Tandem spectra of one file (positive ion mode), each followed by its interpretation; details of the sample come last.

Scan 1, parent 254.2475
strong (>30%): 254.247 [C16H32NO+ precursor]
medium (5-30%): 83.084 [C6H11+] 97.101 [C7H13+] 142.120 219.213 237.220 [C16H29O+ (loss of NH3)]
weak (<5%): 85.062 86.058 93.065 95.085 [C7H11+] 97.064 [C6H9O+] 98.104 99.086 100.076 [C5H10NO+] 107.087 109.100 [C8H13+] 111.079 [C7H11O+] 111.115 [C8H15+] 114.091 [C6H12NO+] 123.115 [C9H15+] 125.096 [C8H13O+] 125.132 [C9H17+] 126.097 128.106 [C7H14NO+] 135.118 137.133 [C10H17+] 139.117 149.134 153.129 156.146 163.145 184.167 191.107 193.191 220.216 238.225
Probably FA 16:1 amide, C16H31NO, as [M+H]+. (p = 0.75). Eluted at 343 s.

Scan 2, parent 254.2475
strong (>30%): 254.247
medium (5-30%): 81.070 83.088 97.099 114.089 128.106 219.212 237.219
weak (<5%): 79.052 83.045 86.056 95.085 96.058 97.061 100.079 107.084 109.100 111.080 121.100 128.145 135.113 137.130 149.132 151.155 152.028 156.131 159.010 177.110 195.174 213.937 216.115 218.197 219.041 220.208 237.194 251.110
The ion is C16H32NO+. This scan alone may not settle the call. Eluted at 346 s.

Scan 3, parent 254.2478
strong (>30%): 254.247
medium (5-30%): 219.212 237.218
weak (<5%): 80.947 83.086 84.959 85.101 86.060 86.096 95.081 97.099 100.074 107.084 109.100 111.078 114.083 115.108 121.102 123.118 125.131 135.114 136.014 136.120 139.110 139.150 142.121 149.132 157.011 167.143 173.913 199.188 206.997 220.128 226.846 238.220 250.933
Ion formula probably C16H32NO+. Eluted at 346 s.

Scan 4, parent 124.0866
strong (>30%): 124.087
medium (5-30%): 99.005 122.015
Ion formula probably C6H10N3+. This scan alone may not settle the call. Eluted at 350 s.

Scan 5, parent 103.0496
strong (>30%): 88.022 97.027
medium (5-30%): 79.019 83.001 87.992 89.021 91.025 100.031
Ion formula probably C3H7N2O2+. This scan alone may not settle the call. Some main peaks are unassigned, so the spectrum may be mixed. Eluted at 351 s.

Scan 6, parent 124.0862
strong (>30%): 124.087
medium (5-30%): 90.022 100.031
Ion formula probably C6H10N3+. This scan alone may not settle the call. Eluted at 352 s.

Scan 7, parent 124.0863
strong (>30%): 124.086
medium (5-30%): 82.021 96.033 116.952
Ion formula probably C6H10N3+. Eluted at 353 s.

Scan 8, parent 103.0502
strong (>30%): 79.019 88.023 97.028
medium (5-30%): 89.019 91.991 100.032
Ion formula probably C3H7N2O2+. Some main peaks are unassigned, so the spectrum may be mixed. Eluted at 354 s.

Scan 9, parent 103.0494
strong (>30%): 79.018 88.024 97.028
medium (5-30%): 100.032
Ion formula probably C3H7N2O2+. This scan alone may not settle the call. Some main peaks are unassigned, so the spectrum may be mixed. Eluted at 355 s.

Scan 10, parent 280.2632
strong (>30%): 263.237 [C18H31O+ (loss of NH3)] 280.262 [C18H34NO+ precursor]
medium (5-30%): 81.069 [C6H9+] 95.086 [C7H11+] 97.100 [C7H13+] 109.099 114.089 123.115 [C9H15+] 128.107 [C7H14NO+] 137.131 [C10H17+] 245.224 [C18H29+ (loss of H2O + NH3)] 264.239
weak (<5%): 83.085 [C6H11+] 97.064 [C6H9O+] 107.084 [C8H11+] 121.101 [C9H13+] 123.079 [C8H11O+] 137.096 [C9H13O+] 142.120 147.116 [C11H15+] 149.130 151.149 [C11H19+] 154.122 [C9H16NO+] 156.137 [C9H18NO+] 161.130 165.127 [C11H17O+] 165.162 [C12H21+] 170.156 179.181 181.158 [C12H21O+ (loss of C6H13N)] 184.168 [C11H22NO+ (loss of C7H12)] 196.171 198.188 207.171 210.185 [C13H24NO+ (loss of C5H10)] 246.227
Probably FA 18:2 amide, C18H33NO, as [M+H]+. (p = 0.72). Eluted at 356 s.

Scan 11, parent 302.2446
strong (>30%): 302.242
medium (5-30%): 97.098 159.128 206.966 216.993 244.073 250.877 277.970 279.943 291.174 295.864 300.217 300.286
The ion is C18H33NNaO+. This ion alone may not settle the call. Eluted at 356 s.

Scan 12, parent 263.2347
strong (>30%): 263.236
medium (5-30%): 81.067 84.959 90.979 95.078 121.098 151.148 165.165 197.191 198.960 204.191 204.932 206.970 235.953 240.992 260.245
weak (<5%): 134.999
The ion is C18H31O+. This scan alone may not settle the call. Eluted at 356 s.

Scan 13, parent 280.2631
strong (>30%): 263.237 [C18H31O+ (loss of NH3)] 280.263 [C18H34NO+ precursor]
medium (5-30%): 81.069 [C6H9+] 95.084 [C7H11+] 97.100 [C7H13+] 109.101 [C8H13+] 123.116 [C9H15+] 128.106 [C7H14NO+] 165.163 [C12H21+] 179.178 [C13H23+] 184.169 [C11H22NO+ (loss of C7H12)] 245.226 [C18H29+ (loss of H2O + NH3)] 246.229 264.240
weak (<5%): 83.084 100.075 [C5H10NO+] 107.084 114.091 [C6H12NO+] 121.100 [C9H13+] 123.080 [C8H11O+] 133.100 [C10H13+] 135.116 [C10H15+] 137.095 [C9H13O+] 137.132 [C10H17+] 142.123 [C8H16NO+] 147.116 [C11H15+] 149.131 [C11H17+] 151.147 [C11H19+] 153.127 [C10H17O+] 156.137 [C9H18NO+] 161.133 163.147 [C12H19+] 165.127 [C11H17O+] 175.152 181.157 [C12H21O+ (loss of C6H13N)] 198.184 [C12H24NO+ (loss of C6H10)]
Tentatively the lipid FA 18:2 amide (C18H33NO, [M+H]+). (p = 0.70). Eluted at 356 s.

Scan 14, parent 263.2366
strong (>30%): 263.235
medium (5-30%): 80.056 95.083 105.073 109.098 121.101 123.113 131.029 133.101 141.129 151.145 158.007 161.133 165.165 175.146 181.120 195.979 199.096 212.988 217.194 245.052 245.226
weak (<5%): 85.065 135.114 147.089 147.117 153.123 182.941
The ion is C18H31O+. Eluted at 357 s.

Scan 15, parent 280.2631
strong (>30%): 263.236 [C18H31O+ (loss of NH3)] 280.263 [C18H34NO+ precursor]
medium (5-30%): 81.069 [C6H9+] 83.084 [C6H11+] 95.085 [C7H11+] 109.101 [C8H13+] 123.116 [C9H15+] 128.106 [C7H14NO+] 137.132 [C10H17+] 151.148 [C11H19+] 165.163 [C12H21+] 179.179 [C13H23+] 245.226 [C18H29+ (loss of H2O + NH3)] 264.242
weak (<5%): 93.070 97.101 [C7H13+] 100.075 [C5H10NO+] 114.090 [C6H12NO+] 121.100 [C9H13+] 125.096 [C8H13O+] 127.111 [C8H15O+] 133.100 [C10H13+] 135.117 [C10H15+] 140.107 142.123 [C8H16NO+] 147.115 [C11H15+] 149.130 156.138 [C9H18NO+] 161.132 163.146 170.154 [C10H20NO+] 175.148 184.170 [C11H22NO+ (loss of C7H12)] 198.185 [C12H24NO+ (loss of C6H10)] 210.185 [C13H24NO+ (loss of C5H10)] 246.228
Tentatively the lipid FA 18:2 amide (C18H33NO, [M+H]+). (p = 0.70). Eluted at 357 s.

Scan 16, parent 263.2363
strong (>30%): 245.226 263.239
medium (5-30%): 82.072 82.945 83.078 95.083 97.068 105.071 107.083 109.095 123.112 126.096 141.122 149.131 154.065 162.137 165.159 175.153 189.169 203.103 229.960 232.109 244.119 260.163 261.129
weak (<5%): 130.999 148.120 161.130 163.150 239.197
Small ions: 149.131 C11H17+, 105.071 C8H9+. Eluted at 359 s.

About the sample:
Sample origin: Mus musculus
Mass spectrometer: maXis
Health: autism spectrum disorder model
Title: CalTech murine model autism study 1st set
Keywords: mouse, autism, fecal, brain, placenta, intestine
